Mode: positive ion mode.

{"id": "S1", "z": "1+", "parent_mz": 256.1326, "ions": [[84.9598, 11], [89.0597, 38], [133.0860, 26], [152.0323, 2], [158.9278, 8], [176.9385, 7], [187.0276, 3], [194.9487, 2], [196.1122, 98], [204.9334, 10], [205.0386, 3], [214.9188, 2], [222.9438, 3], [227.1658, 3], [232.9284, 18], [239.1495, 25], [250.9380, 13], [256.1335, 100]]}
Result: Best ion formula, uncertain: C16H18NO2+. Estimated probability 0.65. Eluted at 5.9 min.
Assigned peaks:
- 196.1122 = C14H14N+ (loss of C2H4O2)
- 256.1335 = C16H18NO2+ (precursor)

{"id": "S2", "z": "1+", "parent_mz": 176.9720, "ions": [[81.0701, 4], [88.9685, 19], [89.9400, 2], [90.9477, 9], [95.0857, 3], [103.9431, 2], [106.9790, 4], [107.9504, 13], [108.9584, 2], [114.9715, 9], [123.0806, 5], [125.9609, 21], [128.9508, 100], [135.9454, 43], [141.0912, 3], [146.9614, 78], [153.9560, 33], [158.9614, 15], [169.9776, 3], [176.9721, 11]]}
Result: Reads as inorganic or metal-containing ion. Estimated probability 0.80. Eluted at 5.9 min.

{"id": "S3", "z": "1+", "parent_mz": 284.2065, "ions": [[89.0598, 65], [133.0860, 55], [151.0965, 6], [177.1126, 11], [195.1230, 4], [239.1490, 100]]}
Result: [M+NH4]+ of C12H26O6; best candidate, uncertain: 3,6,9,12,15-Pentaoxaheptadecan-1-ol, CCOCCOCCOCCOCCOCCO. Estimated probability 0.55. Eluted at 5.9 min.
Candidates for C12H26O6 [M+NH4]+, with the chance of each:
- 3,6,9,12,15-Pentaoxaheptadecan-1-ol, CCOCCOCCOCCOCCOCCO: 0.55
- something else: 0.45
Assigned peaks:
- 89.0598 = C4H9O2+
- 133.0860 = C6H13O3+
- 151.0965 = C6H15O4+
- 195.1230 = C8H19O5+ (loss of C4H11NO)
- 239.1490 = C10H23O6+ (loss of C2H7N)
